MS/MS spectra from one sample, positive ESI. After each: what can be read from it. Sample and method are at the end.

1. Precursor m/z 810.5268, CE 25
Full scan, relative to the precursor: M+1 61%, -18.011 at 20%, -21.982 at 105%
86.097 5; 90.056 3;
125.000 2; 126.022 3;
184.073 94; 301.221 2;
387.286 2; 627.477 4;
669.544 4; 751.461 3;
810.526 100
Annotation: Best ion formula, uncertain: C44H77NO10P+. Likely class: Glycerophospholipids. Eluted at 372 s.
Peak assignments: 86.097: C5H12N+; 184.073: C5H15NO4P+; 669.544: C43H73O5+; 810.526: C44H77NO10P+ (precursor)
Chance of each structure: CCCCCC=CCC1C(=CC2OC2CCCC(=O)OC(COC(=O)CCCCCCCCCCCCCCC)COP(=O)([O-])OCC[N+](C)(C)C)C(=O)CC1O as [M+H-H2O]+: 0.05; CCCCCC(=O)C=CC=CCCCCCCCC(=O)OC(COC(=O)CCCCCCCCc1oc(CCC)c(C)c1C)COP(=O)([O-])OCC[N+](C)(C)C as [M+H]+: 0.05; CCCCCC=CCC1C=CC(=O)C1=CC1OC1CCCC(=O)OC(COC(=O)CCCCCCCCCCCCCCC)COP(=O)(O)OCC[N+](C)(C)C as [M]+: 0.04; CCCCCCCCCCCCCCCC(=O)OCC(COP(=O)([O-])OCC[N+](C)(C)C)OC(=O)CCCC=CCC1C=CC(=O)C1=CC1OC1CCCCC as [M+H]+: 0.04; PC(DiMe(9,3)/DiMe(9,3)), CCCc1oc(CCCCCCCCC(=O)OCC(COP(=O)(O)OCC[N+](C)(C)C)OC(=O)CCCCCCCCc2oc(CCC)c(C)c2C)c(C)c1C as [M]+: 0.03; other: 0.79

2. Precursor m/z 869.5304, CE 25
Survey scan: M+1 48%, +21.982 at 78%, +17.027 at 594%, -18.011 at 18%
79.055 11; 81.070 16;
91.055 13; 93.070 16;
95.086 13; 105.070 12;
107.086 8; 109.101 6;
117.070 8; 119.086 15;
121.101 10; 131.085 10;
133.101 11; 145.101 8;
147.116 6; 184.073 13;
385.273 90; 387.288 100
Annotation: Best ion formula, uncertain: C50H78O10P+. Eluted at 378 s.
Peak assignments: 79.055: C6H7+; 81.070: C6H9+; 91.055: C7H7+; 93.070: C7H9+; 95.086: C7H11+; 105.070: C8H9+; 107.086: C8H11+; 109.101: C8H13+; 117.070: C9H9+; 119.086: C9H11+; 121.101: C9H13+; 131.085: C10H11+; 133.101: C10H13+; 145.101: C11H13+; 147.116: C11H15+; 184.073: C9H12O4+•; 387.288: C25H39O3+

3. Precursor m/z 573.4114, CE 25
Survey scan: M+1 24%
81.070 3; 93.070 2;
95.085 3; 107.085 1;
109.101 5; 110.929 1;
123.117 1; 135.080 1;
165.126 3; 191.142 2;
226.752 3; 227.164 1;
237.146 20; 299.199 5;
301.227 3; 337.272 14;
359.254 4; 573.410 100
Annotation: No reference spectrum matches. No formula scored well. Fragments with one fitting formula: 123.117 C9H15+, 109.101 C8H13+, 107.085 C8H11+, 95.085 C7H11+, 93.070 C7H9+, 81.070 C6H9+. Eluted at 369 s.

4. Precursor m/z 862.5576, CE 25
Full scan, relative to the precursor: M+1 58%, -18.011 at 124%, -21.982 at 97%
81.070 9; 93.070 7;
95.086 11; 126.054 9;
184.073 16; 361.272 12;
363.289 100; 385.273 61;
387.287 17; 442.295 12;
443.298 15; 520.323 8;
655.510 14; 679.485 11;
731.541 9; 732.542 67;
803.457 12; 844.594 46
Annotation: Likely formula C48H80NO10P ([M+H]+, ion C48H81NO10P+). Likely class: Glycerophospholipids. Eluted at 378 s.
Peak assignments: 81.070: C6H9+; 93.070: C7H9+; 95.086: C7H11+; 126.054: C6H8NO2+; 184.073: C5H15NO4P+; 363.289: C23H39O3+; 385.273: C18H42O6P+; 520.323: C22H51NO10P+; 679.485: C43H68O4P+; 731.541: C44H76O6P+

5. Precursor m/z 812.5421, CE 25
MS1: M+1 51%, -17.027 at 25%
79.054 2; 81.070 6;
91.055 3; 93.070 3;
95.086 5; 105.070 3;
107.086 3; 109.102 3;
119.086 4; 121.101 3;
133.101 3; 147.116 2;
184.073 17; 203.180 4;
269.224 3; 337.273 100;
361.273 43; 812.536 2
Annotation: The ion is C44H79NO10P+. Eluted at 379 s.

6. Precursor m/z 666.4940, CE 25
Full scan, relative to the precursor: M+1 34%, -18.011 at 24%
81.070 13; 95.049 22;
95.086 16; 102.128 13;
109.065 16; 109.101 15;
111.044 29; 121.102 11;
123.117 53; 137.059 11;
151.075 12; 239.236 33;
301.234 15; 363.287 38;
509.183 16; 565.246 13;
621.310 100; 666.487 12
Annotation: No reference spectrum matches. No formula scored well. Fragments with one fitting formula: 123.117 C9H15+, 121.102 C9H13+, 111.044 C6H7O2+, 109.101 C8H13+, 109.065 C7H9O+, 102.128 C6H16N+, 95.086 C7H11+, 95.049 C6H7O+, 81.070 C6H9+. Eluted at 376 s.

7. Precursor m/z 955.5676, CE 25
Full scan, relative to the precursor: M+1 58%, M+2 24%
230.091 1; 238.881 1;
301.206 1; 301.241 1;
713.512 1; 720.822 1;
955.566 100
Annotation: Best ion formula, uncertain: C56H84KO10+. This ion alone may not settle the call. Eluted at 365 s.

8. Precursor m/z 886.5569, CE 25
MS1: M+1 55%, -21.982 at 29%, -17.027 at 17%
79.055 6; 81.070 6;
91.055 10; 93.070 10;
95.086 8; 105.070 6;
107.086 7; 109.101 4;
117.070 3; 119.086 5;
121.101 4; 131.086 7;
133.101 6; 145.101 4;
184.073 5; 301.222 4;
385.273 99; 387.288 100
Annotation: The ion is C50H81NO10P+. Likely class: Glycerophospholipids. Eluted at 375 s.
Peak assignments: 79.055: C6H7+; 81.070: C6H9+; 91.055: C7H7+; 93.070: C7H9+; 95.086: C7H11+; 105.070: C8H9+; 107.086: C8H11+; 119.086: C9H11+; 131.086: C10H11+; 133.101: C10H13+

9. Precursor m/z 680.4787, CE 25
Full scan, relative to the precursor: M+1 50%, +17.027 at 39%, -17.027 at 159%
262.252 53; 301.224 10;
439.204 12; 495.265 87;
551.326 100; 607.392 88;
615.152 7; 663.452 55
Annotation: The ion is C42H67NO4P+. Eluted at 372 s.

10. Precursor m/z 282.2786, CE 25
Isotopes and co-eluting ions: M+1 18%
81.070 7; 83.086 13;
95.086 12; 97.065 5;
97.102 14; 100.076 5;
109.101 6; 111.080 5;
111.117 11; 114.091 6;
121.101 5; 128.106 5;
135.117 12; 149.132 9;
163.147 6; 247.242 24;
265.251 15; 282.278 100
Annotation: The ion is C18H36NO+. Likely class: Fatty Acyls. Eluted at 378 s.
Peak assignments: 81.070: C6H9+; 83.086: C6H11+; 95.086: C7H11+; 97.065: C6H9O+; 97.102: C7H13+; 100.076: C5H10NO+; 109.101: C8H13+; 111.080: C7H11O+; 111.117: C8H15+; 114.091: C6H12NO+; 121.101: C9H13+; 128.106: C7H14NO+; 135.117: C10H15+; 149.132: C11H17+; 247.242: C18H31+; 282.278: C18H36NO+ (precursor)

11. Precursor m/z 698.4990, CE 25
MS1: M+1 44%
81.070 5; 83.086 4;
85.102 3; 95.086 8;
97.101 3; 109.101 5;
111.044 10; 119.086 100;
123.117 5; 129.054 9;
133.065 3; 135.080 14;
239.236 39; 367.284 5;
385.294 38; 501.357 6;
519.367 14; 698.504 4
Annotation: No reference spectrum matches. Formula candidates: C42H68NO7+ (98% of fragment height). Fragments with one fitting formula: 119.086 C9H11+, 111.044 C6H7O2+, 109.101 C8H13+, 95.086 C7H11+. Eluted at 374 s.

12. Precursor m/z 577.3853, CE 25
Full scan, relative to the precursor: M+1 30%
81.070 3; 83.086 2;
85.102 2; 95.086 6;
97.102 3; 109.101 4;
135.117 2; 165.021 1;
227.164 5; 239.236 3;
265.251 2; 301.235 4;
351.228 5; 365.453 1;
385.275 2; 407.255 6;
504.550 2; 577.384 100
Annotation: Best ion formula, uncertain: C35H54NaO5+. Eluted at 373 s.
Peak assignments: 81.070: C6H9+; 83.086: C6H11+; 85.102: C6H13+; 95.086: C7H11+; 97.102: C7H13+; 109.101: C8H13+; 135.117: C10H15+; 227.164: C13H23O3+; 265.251: C16H34NaO+; 385.275: C25H37O3+; 407.255: C25H36NaO3+; 577.384: C35H54NaO5+ (precursor)

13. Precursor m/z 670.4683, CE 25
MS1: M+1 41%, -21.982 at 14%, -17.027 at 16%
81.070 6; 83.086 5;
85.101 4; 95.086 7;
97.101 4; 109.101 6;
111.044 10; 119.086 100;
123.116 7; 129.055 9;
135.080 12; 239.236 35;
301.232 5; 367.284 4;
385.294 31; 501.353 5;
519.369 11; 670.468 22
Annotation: Likely formula C40H60O7 ([M+NH4]+, ion C40H64NO7+). Eluted at 373 s.
Peak assignments: 81.070: C6H9+; 83.086: C6H11+; 85.101: C6H13+; 95.086: C7H11+; 97.101: C7H13+; 109.101: C8H13+; 111.044: C6H7O2+; 119.086: C9H11+; 123.116: C9H15+; 129.055: C6H9O3+; 135.080: C9H11O+; 239.236: C16H31O+; 367.284: C22H39O4+; 519.369: C31H51O6+; 670.468: C40H64NO7+ (precursor)

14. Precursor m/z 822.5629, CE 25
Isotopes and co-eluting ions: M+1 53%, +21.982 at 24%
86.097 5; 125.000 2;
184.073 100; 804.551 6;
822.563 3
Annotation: Likely the lipid PC 38:6;O (C46H80NO9P, [M+H]+). Eluted at 379 s.
Peak assignments: 86.097: C5H12N+; 184.073: C5H15NO4P+; 822.563: C46H81NO9P+ (precursor)

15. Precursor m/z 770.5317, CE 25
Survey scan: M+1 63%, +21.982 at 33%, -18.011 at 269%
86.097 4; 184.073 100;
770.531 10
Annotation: Likely the lipid PC 34:4;O (C42H76NO9P, [M+H]+). Eluted at 379 s.
Peak assignments: 86.097: C5H12N+; 184.073: C5H15NO4P+; 770.531: C42H77NO9P+ (precursor)

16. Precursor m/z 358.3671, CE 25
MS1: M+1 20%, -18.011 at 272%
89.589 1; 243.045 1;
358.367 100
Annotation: The ion is C22H48NO2+. This scan alone may not settle the call. Eluted at 372 s.

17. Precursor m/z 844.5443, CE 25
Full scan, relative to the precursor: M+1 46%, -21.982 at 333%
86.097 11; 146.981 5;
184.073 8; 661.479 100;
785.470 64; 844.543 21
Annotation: Likely the lipid PC 38:6;O (C46H80NO9P, [M+Na]+). Eluted at 381 s.
Peak assignments: 86.097: C5H12N+; 146.981: C2H5NaO4P+; 844.543: C46H80NNaO9P+ (precursor)

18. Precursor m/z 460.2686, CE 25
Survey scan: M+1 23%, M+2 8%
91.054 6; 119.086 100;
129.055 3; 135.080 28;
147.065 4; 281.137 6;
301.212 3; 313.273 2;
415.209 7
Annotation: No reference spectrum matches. No formula scored well. Fragments with one fitting formula: 119.086 C9H11+, 91.054 C7H7+. Eluted at 366 s.

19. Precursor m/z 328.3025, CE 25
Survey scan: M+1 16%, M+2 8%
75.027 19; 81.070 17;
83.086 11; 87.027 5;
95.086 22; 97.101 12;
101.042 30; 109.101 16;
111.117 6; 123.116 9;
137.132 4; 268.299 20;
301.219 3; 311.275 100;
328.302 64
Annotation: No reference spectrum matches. No formula scored well. Fragments with one fitting formula: 123.116 C9H15+, 111.117 C8H15+, 109.101 C8H13+, 97.101 C7H13+, 95.086 C7H11+, 83.086 C6H11+, 81.070 C6H9+. Eluted at 379 s.

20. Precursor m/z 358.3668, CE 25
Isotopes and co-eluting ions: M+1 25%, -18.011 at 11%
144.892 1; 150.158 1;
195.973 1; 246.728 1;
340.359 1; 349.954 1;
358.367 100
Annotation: Best ion formula, uncertain: C22H48NO2+. Eluted at 382 s.

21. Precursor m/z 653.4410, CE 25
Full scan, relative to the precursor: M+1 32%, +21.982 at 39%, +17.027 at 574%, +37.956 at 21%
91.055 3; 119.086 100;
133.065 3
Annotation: Best ion formula, uncertain: C40H61O7+. This ion alone may not settle the call. Eluted at 376 s.
Peak assignments: 119.086: C9H11+

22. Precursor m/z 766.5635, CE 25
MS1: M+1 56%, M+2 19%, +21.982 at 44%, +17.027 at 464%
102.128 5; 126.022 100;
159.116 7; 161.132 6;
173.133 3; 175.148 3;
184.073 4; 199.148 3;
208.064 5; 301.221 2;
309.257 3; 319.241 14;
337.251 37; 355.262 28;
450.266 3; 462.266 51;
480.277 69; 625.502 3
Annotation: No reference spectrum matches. No formula scored well. Fragments with one fitting formula: 161.132 C12H17+, 102.128 C6H16N+. Eluted at 369 s.

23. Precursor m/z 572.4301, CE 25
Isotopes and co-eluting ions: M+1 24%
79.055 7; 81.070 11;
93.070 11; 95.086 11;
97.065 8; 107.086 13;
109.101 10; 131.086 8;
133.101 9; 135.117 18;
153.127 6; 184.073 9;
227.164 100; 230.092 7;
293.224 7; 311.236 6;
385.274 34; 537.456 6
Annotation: The ion is C35H58NO5+. Eluted at 371 s.

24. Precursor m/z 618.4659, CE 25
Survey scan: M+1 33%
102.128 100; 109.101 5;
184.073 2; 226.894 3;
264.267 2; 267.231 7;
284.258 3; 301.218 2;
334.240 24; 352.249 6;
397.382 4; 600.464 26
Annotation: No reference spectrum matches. No formula scored well. Fragments with one fitting formula: 109.101 C8H13+, 102.128 C6H16N+. Eluted at 381 s.

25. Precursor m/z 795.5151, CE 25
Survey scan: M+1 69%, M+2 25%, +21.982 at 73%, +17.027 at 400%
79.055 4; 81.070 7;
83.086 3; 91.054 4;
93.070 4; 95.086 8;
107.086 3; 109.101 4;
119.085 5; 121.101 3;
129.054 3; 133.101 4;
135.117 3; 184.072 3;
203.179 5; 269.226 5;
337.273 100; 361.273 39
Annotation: The ion is C44H76O10P+. Eluted at 374 s.

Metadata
Instrument: Thermo Q Exactive Plus Orbitrap
Run type: pooled QC
Method: positive mode, reversed phase C18
Sample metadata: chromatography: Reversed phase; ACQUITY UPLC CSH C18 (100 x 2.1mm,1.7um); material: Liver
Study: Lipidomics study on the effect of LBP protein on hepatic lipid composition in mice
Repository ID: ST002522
